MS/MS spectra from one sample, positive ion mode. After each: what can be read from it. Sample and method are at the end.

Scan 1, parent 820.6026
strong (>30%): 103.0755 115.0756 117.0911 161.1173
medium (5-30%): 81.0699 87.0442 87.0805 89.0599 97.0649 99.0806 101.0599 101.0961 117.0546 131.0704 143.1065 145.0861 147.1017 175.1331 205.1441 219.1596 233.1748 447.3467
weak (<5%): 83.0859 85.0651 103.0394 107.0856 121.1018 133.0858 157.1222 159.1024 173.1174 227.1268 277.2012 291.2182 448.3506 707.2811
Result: Tentative composition C40H86NO15+. Confidence 0.53. Elutes at 324 s.
Annotated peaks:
81.0699: C6H9+
83.0859: C6H11+
85.0651: C5H9O+
87.0442: C4H7O2+
87.0805: C5H11O+
89.0599: C4H9O2+
97.0649: C6H9O+
99.0806: C6H11O+
101.0599: C5H9O2+
101.0961: C6H13O+
103.0394: C4H7O3+
103.0755: C5H11O2+
115.0756: C6H11O2+
117.0546: C5H9O3+
117.0911: C6H13O2+
131.0704: C6H11O3+
143.1065: C8H15O2+
145.0861: C7H13O3+
147.1017: C7H15O3+
161.1173: C8H17O3+
175.1331: C9H19O3+
205.1441: C10H21O4+
219.1596: C11H23O4+
233.1748: C12H25O4+
277.2012: C14H29O5+
447.3467: C28H47O4+
Candidates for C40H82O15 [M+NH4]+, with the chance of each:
CC(CO)OCC(C)OCC(C)OCC(C)OCC(C)OCC(C)OCC(C)OCC(C)OCC(C)OCC(C)OCC(C)OCC(C)OCCOCCO (in silico) (0.10)
none of these (0.90)

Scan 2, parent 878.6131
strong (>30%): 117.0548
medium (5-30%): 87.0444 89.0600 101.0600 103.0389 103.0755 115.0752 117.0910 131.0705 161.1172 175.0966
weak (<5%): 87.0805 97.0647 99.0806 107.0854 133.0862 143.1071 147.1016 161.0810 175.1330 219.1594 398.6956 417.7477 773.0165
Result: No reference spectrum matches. No confident formula. Low-mass fragments fit 161.1172 C8H17O3+, 131.0705 C6H11O3+, 117.0910 C6H13O2+, 117.0548 C5H9O3+, 115.0752 C6H11O2+, 103.0755 C5H11O2+, 103.0389 C4H7O3+, 101.0600 C5H9O2+, 89.0600 C4H9O2+, 87.0444 C4H7O2+. Elutes at 327 s.

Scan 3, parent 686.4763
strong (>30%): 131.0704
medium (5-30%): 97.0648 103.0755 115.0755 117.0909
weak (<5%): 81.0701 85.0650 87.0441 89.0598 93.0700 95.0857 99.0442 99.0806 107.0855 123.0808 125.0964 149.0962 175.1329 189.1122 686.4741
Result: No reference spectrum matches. Tentative formulas, best first: C37H69NO8P+ (100% of fragment height). Top candidate: [M+H]+ of C37H68NO8P. Assuming C37H69NO8P+: fragments: 131.0704 C6H11O3+, 117.0909 C6H13O2+, 115.0755 C6H11O2+, 103.0755 C5H11O2+, 97.0648 C6H9O+, 85.0650 C5H9O+. Elutes at 323 s.

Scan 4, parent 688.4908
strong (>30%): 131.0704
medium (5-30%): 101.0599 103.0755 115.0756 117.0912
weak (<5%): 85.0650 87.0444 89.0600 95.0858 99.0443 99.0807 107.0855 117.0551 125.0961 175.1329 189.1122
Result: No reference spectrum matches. Tentative formulas, best first: C37H71NO8P+ (97% of fragment height); C39H66N3O7+ (100% of fragment height); C35H72NNaO8P+ (97% of fragment height). Low-mass fragments fit 131.0704 C6H11O3+, 117.0912 C6H13O2+, 115.0756 C6H11O2+, 103.0755 C5H11O2+, 101.0599 C5H9O2+. Elutes at 316 s.

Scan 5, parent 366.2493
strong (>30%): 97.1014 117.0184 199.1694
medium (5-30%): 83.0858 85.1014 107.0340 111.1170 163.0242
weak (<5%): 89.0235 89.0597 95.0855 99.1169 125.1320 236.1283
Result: Tentative composition C17H36NO7+. Confidence 0.58. Elutes at 333 s.
Annotated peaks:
83.0858: C6H11+
85.1014: C6H13+
89.0597: C4H9O2+
97.1014: C7H13+
107.0340: C3H7O4+
111.1170: C8H15+
117.0184: C4H5O4+
163.0242: C5H7O6+
199.1694: C12H23O2+ loss of C5H13NO5

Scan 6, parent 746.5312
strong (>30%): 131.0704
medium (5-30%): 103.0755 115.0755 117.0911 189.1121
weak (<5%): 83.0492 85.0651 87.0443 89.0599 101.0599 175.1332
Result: Ion C36H76NO14+, likely [M+NH4]+ of C36H72O14; structure open. Confidence 0.73. Elutes at 330 s.
Annotated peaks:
103.0755: C5H11O2+
115.0755: C6H11O2+
117.0911: C6H13O2+
131.0704: C6H11O3+
175.1332: C9H19O3+
189.1121: C9H17O4+
Candidates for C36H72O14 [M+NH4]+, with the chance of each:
CC(O)COC(C)COC(C)COC(C)COC(C)COC(C)COC(C)COC(C)COC(C)COC(C)COC(C)COC(C)C(=O)O (in silico) (0.10)
CC(O)COC(C)COC(C)COC(C)COC(C)COC(C)COC(C)COC(C)COC(C)COC(C)COC(C)COCCC(=O)O (0.05)
none of these (0.85)

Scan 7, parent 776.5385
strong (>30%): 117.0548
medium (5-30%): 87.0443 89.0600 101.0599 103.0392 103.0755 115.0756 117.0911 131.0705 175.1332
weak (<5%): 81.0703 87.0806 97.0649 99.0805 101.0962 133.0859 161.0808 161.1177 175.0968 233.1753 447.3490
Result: Tentative composition C37H78NO15+. Confidence 0.80. Elutes at 315 s.
Annotated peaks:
87.0443: C4H7O2+
89.0600: C4H9O2+
99.0805: C6H11O+
101.0599: C5H9O2+
103.0392: C4H7O3+
103.0755: C5H11O2+
115.0756: C6H11O2+
117.0548: C5H9O3+
117.0911: C6H13O2+
131.0705: C6H11O3+
161.1177: C8H17O3+
175.0968: C8H15O4+
175.1332: C9H19O3+

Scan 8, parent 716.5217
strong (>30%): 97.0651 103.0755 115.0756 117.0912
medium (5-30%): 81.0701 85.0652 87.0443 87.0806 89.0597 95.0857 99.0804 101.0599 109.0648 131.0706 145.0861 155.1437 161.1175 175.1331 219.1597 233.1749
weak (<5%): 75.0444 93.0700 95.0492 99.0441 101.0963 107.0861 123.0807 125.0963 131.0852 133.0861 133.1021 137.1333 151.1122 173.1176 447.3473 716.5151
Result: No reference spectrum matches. Tentative formulas, best first: C41H70N3O7+ (100% of fragment height); C39H75NO8P+ (100% of fragment height). Low-mass fragments fit 161.1175 C8H17O3+, 155.1437 C10H19O+, 145.0861 C7H13O3+, 131.0706 C6H11O3+, 117.0912 C6H13O2+, 115.0756 C6H11O2+, 109.0648 C7H9O+, 103.0755 C5H11O2+, 101.0599 C5H9O2+, 99.0804 C6H11O+, 97.0651 C6H9O+, 95.0857 C7H11+, 89.0597 C4H9O2+, 87.0806 C5H11O+, 87.0443 C4H7O2+, 85.0652 C5H9O+, 81.0701 C6H9+. Elutes at 320 s.

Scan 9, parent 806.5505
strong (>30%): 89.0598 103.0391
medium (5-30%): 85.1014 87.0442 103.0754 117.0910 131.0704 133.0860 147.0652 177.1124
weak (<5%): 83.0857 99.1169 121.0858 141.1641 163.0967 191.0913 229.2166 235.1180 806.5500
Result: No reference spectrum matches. No confident formula. Low-mass fragments fit 131.0704 C6H11O3+, 117.0910 C6H13O2+, 103.0754 C5H11O2+, 103.0391 C4H7O3+, 89.0598 C4H9O2+, 87.0442 C4H7O2+, 85.1014 C6H13+. Elutes at 352 s.

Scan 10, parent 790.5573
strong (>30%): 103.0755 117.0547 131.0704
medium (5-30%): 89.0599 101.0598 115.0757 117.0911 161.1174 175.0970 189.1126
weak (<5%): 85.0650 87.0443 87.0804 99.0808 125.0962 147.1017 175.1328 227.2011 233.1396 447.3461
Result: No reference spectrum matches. No confident formula. Low-mass fragments fit 161.1174 C8H17O3+, 131.0704 C6H11O3+, 117.0911 C6H13O2+, 117.0547 C5H9O3+, 115.0757 C6H11O2+, 103.0755 C5H11O2+, 101.0598 C5H9O2+, 89.0599 C4H9O2+. Elutes at 329 s.

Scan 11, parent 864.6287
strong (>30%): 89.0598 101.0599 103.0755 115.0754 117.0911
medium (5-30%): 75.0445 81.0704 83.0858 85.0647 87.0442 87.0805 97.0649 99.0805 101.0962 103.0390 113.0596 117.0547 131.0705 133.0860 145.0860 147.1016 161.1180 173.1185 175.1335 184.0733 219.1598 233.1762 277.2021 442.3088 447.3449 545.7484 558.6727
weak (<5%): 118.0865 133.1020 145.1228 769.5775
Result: Ion C42H90NO16+, likely [M+NH4]+ of C42H86O16; structure open. Confidence 0.77. Elutes at 322 s.
Annotated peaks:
75.0445: C3H7O2+
81.0704: C6H9+
83.0858: C6H11+
85.0647: C5H9O+
87.0442: C4H7O2+
87.0805: C5H11O+
89.0598: C4H9O2+
97.0649: C6H9O+
99.0805: C6H11O+
101.0599: C5H9O2+
101.0962: C6H13O+
103.0390: C4H7O3+
103.0755: C5H11O2+
113.0596: C6H9O2+
115.0754: C6H11O2+
117.0547: C5H9O3+
117.0911: C6H13O2+
131.0705: C6H11O3+
145.0860: C7H13O3+
145.1228: C8H17O2+
147.1016: C7H15O3+
161.1180: C8H17O3+
175.1335: C9H19O3+
219.1598: C11H23O4+
277.2021: C14H29O5+

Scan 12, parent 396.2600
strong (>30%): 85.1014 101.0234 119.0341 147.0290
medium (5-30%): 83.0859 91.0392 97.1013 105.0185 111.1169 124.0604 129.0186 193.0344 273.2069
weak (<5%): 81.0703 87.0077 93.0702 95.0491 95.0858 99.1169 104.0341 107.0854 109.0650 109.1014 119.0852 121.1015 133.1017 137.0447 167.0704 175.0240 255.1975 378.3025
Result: Ion C18H38NO8+, likely [M+NH4]+ of C18H34O8; structure open. Confidence 0.74. Elutes at 321 s.
Annotated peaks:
83.0859: C6H11+
85.1014: C6H13+
91.0392: C3H7O3+
97.1013: C7H13+
101.0234: C4H5O3+
105.0185: C3H5O4+
111.1169: C8H15+
119.0341: C4H7O4+
129.0186: C5H5O4+
137.0447: C4H9O5+
147.0290: C5H7O5+
193.0344: C6H9O7+
273.2069: C15H29O4+ loss of C3H9NO4
Candidates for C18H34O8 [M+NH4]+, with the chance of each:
6-dodecoxy-2,3,4,5-tetrahydroxy-6-oxohexanoic acid, CCCCCCCCCCCCOC(=O)C(O)C(O)C(O)C(O)C(=O)O (0.18)
dihexyl 2,3,4,5-tetrahydroxyhexanedioate, CCCCCCOC(=O)C(O)C(O)C(O)C(O)C(=O)OCCCCCC (0.13)
2,3-dihexoxy-4,5-dihydroxyhexanedioic acid, CCCCCCOC(C(=O)O)C(OCCCCCC)C(O)C(O)C(=O)O (0.07)
none of these (0.62)

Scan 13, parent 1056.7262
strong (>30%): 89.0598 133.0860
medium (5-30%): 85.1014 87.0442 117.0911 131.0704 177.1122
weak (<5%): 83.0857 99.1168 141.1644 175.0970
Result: Tentatively CCCCCCCCCCOCCOCCOCCOCCOCCOCCOCCOCCOCCOCCOCCOCCOCCOCCOCCOCCOCCOCCOCCOCCO or a related isomer (C50H102O21, [M+NH4]+). Confidence 0.52. Elutes at 346 s.
Annotated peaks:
85.1014: C6H13+
87.0442: C4H7O2+
89.0598: C4H9O2+
117.0911: C6H13O2+
131.0704: C6H11O3+
177.1122: C8H17O4+
Candidates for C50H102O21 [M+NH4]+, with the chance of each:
CCCCCCCCCCOCCOCCOCCOCCOCCOCCOCCOCCOCCOCCOCCOCCOCCOCCOCCOCCOCCOCCOCCOCCO (0.38)
none of these (0.62)

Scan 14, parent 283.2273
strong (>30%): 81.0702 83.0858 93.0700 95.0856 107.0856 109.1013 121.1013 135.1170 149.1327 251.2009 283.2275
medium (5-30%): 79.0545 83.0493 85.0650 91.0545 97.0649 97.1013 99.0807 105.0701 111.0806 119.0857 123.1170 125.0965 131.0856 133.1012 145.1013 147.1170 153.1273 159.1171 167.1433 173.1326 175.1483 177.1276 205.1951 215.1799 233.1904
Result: Tentatively the lipid FA 16:2;O methyl ester (C17H30O3, [M+H]+). Confidence 0.80. Elutes at 324 s.
Annotated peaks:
79.0545: C6H7+
81.0702: C6H9+
83.0493: C5H7O+
83.0858: C6H11+
85.0650: C5H9O+ loss of C12H22O2
91.0545: C7H7+ loss of C10H24O3
93.0700: C7H9+ loss of C10H22O3
95.0856: C7H11+ loss of C10H20O3
97.0649: C6H9O+ loss of C11H22O2
97.1013: C7H13+ loss of C10H18O3
99.0807: C6H11O+ loss of C11H20O2
105.0701: C8H9+ loss of C9H22O3
107.0856: C8H11+ loss of C9H20O3
109.1013: C8H13+ loss of C9H18O3
111.0806: C7H11O+ loss of C10H20O2
119.0857: C9H11+ loss of C8H20O3
121.1013: C9H13+ loss of C8H18O3
123.1170: C9H15+ loss of C8H16O3
125.0965: C8H13O+ loss of C9H18O2
131.0856: C10H11+ loss of C7H20O3
135.1170: C10H15+ loss of C7H16O3
145.1013: C11H13+ loss of C6H18O3
147.1170: C11H15+ loss of C6H16O3
149.1327: C11H17+ loss of C6H14O3
153.1273: C10H17O+ loss of C7H14O2
167.1433: C11H19O+ loss of C6H12O2
205.1951: C15H25+ loss of C2H6O3
215.1799: C16H23+ loss of CH8O3
233.1904: C16H25O+ loss of CH6O2
251.2009: C16H27O2+ loss of CH4O
283.2275: C17H31O3+ (precursor)

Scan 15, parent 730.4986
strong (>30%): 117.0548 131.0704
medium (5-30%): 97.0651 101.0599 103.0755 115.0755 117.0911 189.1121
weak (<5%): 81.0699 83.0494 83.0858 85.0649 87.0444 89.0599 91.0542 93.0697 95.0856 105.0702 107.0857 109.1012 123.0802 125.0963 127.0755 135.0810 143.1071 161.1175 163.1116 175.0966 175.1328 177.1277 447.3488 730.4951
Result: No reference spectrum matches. No confident formula. Low-mass fragments fit 131.0704 C6H11O3+, 117.0911 C6H13O2+, 117.0548 C5H9O3+, 115.0755 C6H11O2+, 103.0755 C5H11O2+, 101.0599 C5H9O2+, 97.0651 C6H9O+. Elutes at 321 s.

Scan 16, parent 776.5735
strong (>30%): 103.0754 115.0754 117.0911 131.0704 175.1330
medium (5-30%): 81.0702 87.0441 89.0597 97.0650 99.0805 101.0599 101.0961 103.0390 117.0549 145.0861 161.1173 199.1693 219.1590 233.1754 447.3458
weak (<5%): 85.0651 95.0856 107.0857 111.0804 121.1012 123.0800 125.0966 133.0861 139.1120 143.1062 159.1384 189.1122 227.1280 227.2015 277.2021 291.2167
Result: Ion C38H82NO14+, likely [M+NH4]+ of C38H78O14; structure open. Confidence 0.76. Elutes at 329 s.
Annotated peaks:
81.0702: C6H9+
87.0441: C4H7O2+
89.0597: C4H9O2+
97.0650: C6H9O+
99.0805: C6H11O+
101.0599: C5H9O2+
101.0961: C6H13O+
103.0390: C4H7O3+
103.0754: C5H11O2+
115.0754: C6H11O2+
117.0549: C5H9O3+
117.0911: C6H13O2+
125.0966: C8H13O+
131.0704: C6H11O3+
143.1062: C8H15O2+
145.0861: C7H13O3+
161.1173: C8H17O3+
175.1330: C9H19O3+
199.1693: C12H23O2+
219.1590: C11H23O4+
233.1754: C12H25O4+
Candidates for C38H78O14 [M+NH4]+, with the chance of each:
CCOCC(O)COC(C)COC(C)COC(C)COC(C)COC(C)COC(C)COC(C)COC(C)COC(C)COC(C)COC(C)CO (0.13)
CC(O)COC(C)COC(C)COC(C)COC(C)COC(C)COC(C)COC(C)COC(C)COC(C)COC(C)COC(C)COCCO (in silico) (0.08)
CC(CO)OCC(C)OCC(C)OCC(C)OCC(C)OCC(C)OCC(C)OCC(C)OCC(C)OCC(C)OCC(C)OCC(C)OCCO (in silico) (0.06)
none of these (0.73)

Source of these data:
Study organism: Homo sapiens
MS platform: Q Exactive
Setting: house
Extract: ethanol
Material: surface swab
Study: Homechem LCMS data
